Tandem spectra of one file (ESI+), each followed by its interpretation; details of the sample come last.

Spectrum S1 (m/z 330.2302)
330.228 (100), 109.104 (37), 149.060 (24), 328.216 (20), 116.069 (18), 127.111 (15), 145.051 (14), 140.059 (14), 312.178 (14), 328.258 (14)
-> Unknown. tR 2.3 min.

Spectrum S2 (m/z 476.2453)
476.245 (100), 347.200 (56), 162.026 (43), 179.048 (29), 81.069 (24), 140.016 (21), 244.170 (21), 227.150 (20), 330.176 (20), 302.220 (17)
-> Losses from the precursor: C5H7NO3 to 347.200. tR 2.4 min.

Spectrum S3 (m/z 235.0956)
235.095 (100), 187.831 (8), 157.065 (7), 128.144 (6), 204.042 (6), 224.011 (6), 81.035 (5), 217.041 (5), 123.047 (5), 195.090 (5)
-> Composition C11H16NaO4+; not identified further. Another ion of the same compound would help confirm this. tR 2.5 min.

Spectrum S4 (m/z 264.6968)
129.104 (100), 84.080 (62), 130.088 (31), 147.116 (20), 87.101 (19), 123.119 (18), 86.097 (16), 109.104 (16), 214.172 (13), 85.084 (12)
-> Not annotated. tR 2.5 min.

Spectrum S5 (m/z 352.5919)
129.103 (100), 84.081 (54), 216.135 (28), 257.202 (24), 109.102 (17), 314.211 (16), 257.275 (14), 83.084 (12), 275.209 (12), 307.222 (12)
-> Low-mass fragments fit 109.102 C8H13+, 84.081 C5H10N+, 83.084 C6H11+. Commonly read as 84.081 (lysine or pipecolate immonium), though other structures fit. tR 2.5 min.

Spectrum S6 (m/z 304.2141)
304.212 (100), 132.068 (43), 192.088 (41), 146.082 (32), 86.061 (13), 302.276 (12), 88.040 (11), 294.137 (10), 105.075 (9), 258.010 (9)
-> Low-mass fragments fit 88.040 C3H6NO2+, 86.061 C4H8NO+. tR 2.5 min.

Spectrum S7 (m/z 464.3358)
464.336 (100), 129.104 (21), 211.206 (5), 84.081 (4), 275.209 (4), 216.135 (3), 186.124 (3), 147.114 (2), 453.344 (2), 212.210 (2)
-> Low-mass fragments fit 84.081 C5H10N+. Commonly read as 84.081 (lysine or pipecolate immonium), though other structures fit. tR 2.6 min.

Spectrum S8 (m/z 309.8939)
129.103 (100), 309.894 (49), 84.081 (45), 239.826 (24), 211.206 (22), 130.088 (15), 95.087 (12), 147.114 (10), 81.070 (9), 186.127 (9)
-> Low-mass fragments fit 95.087 C7H11+, 84.081 C5H10N+. Commonly read as 84.081 (lysine or pipecolate immonium), though other structures fit. tR 2.6 min.

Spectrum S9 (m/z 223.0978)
149.024 (100, C8H5O3+ (loss of C4H10O)), 223.098 (13, C12H15O4+ (precursor)), 167.037 (12), 150.028 (10), 148.991 (9), 171.105 (6), 152.061 (6), 120.083 (5), 193.168 (5), 193.981 (5)
-> C12H15O4+; most likely C12H14O4 as [M+H]+. No structure assigned. tR 2.8 min.
Chance of each structure for C12H14O4 [M+H]+: Diethyl phthalate, CCOC(=O)c1ccccc1C(=O)OCC 0.13 | other 0.87

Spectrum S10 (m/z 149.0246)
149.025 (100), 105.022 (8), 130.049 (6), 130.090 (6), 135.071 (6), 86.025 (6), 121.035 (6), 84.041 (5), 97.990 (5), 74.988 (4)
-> Tentative composition C8H5O3+. May be an in-source fragment. tR 2.8 min.

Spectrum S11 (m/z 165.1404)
138.127 (100, C9H16N+ (loss of HCN)), 111.118 (74, C8H15+ (loss of C2H2N2)), 165.143 (34), 96.080 (29, C6H10N+ (loss of C4H7N)), 82.065 (23, C5H8N+ (loss of C5H9N)), 150.080 (21), 156.034 (14), 97.087 (13), 162.010 (12), 83.066 (9)
-> C10H17N2+; most likely C10H16N2 as [M+H]+. No structure assigned. A better scan would help confirm this. tR 2.9 min.
Chance of each structure for C10H16N2 [M+H]+: 2,5-diisocyano-2,5-dimethylhexane, [C-]#[N+]C(C)(C)CCC(C)(C)[N+]#[C-] 0.08 | 1,8-diisocyanooctane, [C-]#[N+]CCCCCCCC[N+]#[C-] 0.04 | other 0.88

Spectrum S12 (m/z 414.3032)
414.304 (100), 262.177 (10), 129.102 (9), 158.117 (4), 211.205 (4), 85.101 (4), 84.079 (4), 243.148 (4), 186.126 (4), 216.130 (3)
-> Low-mass fragments fit 85.101 C6H13+. tR 2.9 min.

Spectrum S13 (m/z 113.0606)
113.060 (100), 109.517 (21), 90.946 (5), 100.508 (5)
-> Tentative composition C6H9O2+. May be an in-source fragment. tR 3.0 min.

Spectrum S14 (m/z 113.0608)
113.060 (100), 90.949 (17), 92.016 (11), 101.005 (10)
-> Tentative composition C6H9O2+. May be an in-source fragment. tR 3.0 min.

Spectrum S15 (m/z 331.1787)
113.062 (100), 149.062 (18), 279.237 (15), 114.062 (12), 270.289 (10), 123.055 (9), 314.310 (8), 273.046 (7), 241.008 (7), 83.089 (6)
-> Formula candidates: C15H28N2O4P+ 0.09. tR 3.0 min.

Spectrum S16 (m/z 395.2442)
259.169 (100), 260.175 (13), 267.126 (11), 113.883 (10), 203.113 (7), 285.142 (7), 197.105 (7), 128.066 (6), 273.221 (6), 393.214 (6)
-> Formula candidates: C23H31N4O2+ 0.08. tR 3.2 min.

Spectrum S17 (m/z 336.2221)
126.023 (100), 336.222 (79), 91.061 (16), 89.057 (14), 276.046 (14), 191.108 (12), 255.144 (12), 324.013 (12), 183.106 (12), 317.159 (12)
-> Tentative composition C16H34NO4S+. tR 3.6 min.

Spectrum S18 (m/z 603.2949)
287.235 (100), 269.230 (89, C20H29+), 155.015 (86), 441.235 (67), 603.295 (64, C29H48O11P+ (precursor)), 203.182 (62, C15H23+), 361.274 (52, C23H37O3+), 317.066 (44), 495.358 (27), 125.095 (26, C8H13O+)
-> Tentative composition C29H48O11P+. tR 3.7 min.

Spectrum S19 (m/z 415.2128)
119.086 (100, C9H11+), 133.067 (21, C9H9O+), 120.091 (17), 135.080 (14, C9H11O+), 415.212 (10, C24H31O6+ (precursor)), 281.141 (8, C15H21O5+ (loss of C9H10O)), 151.079 (8), 147.066 (7, C6H11O4+), 107.087 (6, C8H11+), 413.340 (6)
-> C24H31O6+; most likely C24H30O6 as [M+H]+. No structure assigned. tR 3.8 min.
Chance of each structure for C24H30O6 [M+H]+: Austinoneol, C=C1C2(C)CC3=C(C)C4(C=CC(=O)OC4(C)C)CCC3(C)C1(C(=O)OC)C(=O)C2O 0.14 | other 0.86

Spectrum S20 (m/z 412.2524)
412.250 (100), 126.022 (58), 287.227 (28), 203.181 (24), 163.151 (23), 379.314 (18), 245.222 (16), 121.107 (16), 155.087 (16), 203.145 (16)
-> Low-mass fragments fit 163.151 C12H19+, 155.087 C12H11+. tR 4.2 min.

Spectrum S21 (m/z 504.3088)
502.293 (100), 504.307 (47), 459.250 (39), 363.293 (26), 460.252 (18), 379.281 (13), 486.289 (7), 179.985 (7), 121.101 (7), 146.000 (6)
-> Tentative composition C25H47NO7P+. A better scan would help confirm this. tR 4.3 min.

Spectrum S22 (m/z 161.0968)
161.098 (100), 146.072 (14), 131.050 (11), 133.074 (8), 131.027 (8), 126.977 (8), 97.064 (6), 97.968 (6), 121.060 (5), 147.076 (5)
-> Tentative composition C11H13O+. This spectrum alone may not be enough to confirm it. tR 4.4 min.

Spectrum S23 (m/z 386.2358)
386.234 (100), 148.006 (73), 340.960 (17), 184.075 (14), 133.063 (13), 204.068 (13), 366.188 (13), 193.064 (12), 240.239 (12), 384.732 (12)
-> Composition C18H37NNaO4S+; not identified further. Another ion of the same compound would help confirm this. tR 4.4 min.

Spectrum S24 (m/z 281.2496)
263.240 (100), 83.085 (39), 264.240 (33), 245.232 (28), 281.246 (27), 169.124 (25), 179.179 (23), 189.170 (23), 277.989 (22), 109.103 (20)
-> Tentative composition C18H33O2+. tR 4.6 min.

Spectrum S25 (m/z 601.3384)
341.308 (100, C21H41O3+), 342.310 (22), 583.325 (22, C27H52O11P+ (loss of H2O)), 98.986 (12, H4O4P+), 421.272 (11, C21H42O6P+ (loss of C6H12O6)), 88.040 (11), 184.075 (11), 192.067 (8), 554.789 (7), 104.110 (7)
-> A weak lead: LPI 18:0, C27H53O12P, [M+H]+. tR 5.2 min.

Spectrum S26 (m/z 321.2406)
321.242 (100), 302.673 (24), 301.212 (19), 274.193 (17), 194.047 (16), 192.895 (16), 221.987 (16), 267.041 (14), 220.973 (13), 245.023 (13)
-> Tentative composition C18H34NaO3+. Another ion of the same compound would help confirm this. Much of the strong signal is not assigned to this ion. tR 5.4 min.

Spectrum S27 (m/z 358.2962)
120.065 (100, C4H10NO3+), 358.299 (32, C20H40NO4+ (precursor)), 316.236 (23), 326.253 (16), 136.084 (14), 305.098 (13), 188.012 (12), 284.210 (12), 102.055 (11, C4H8NO2+), 267.084 (10)
-> Tentative composition C20H40NO4+. tR 5.4 min.

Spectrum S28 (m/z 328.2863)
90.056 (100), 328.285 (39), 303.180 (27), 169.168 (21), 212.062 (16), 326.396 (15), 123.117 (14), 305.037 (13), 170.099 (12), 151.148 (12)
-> C19H38NO3+; most likely C19H37NO3 as [M+H]+. No structure assigned. tR 6.0 min.

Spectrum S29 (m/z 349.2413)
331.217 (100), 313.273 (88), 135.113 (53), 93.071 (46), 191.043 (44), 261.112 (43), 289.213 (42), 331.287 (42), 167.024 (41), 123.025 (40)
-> No annotation. tR 6.4 min.

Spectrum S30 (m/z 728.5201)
728.522 (100, C40H75NO8P+ (precursor)), 184.074 (89, C5H15NO4P+), 146.982 (25), 617.336 (16), 395.213 (14), 523.470 (11), 219.177 (11, C15H23O+), 599.321 (11), 561.264 (10), 527.297 (9)
-> Probably PC 32:3, C40H74NO8P, as [M+H]+. tR 6.8 min.

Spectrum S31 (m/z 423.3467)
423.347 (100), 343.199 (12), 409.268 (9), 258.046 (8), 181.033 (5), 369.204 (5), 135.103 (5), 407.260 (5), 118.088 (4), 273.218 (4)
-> Low-mass fragments fit 118.088 C5H12NO2+. tR 7.8 min.

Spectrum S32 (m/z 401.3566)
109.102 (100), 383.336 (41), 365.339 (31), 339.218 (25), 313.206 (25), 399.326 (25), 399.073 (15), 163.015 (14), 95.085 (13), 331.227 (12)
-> Losses from the precursor: 2 H2O to 365.339. tR 7.8 min.

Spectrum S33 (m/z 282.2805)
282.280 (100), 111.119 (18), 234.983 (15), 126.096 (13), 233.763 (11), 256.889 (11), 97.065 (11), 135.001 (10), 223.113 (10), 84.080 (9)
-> Tentative composition C18H36NO+. tR 8.5 min.

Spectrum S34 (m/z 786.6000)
184.075 (100), 783.572 (27), 786.602 (23, C44H85NO8P+ (precursor)), 782.569 (20), 185.077 (10), 784.575 (8), 125.001 (6, C2H6O4P+), 146.982 (5), 724.483 (4), 600.507 (4)
-> Composition C44H85NO8P+; not identified further. A better scan would help confirm this. tR 8.6 min.

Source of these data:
Acquired on: maXis
Study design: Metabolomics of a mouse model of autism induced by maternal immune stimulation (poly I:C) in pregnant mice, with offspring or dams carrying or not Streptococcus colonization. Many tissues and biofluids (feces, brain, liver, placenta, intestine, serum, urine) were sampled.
Run type: pooled QC
Project: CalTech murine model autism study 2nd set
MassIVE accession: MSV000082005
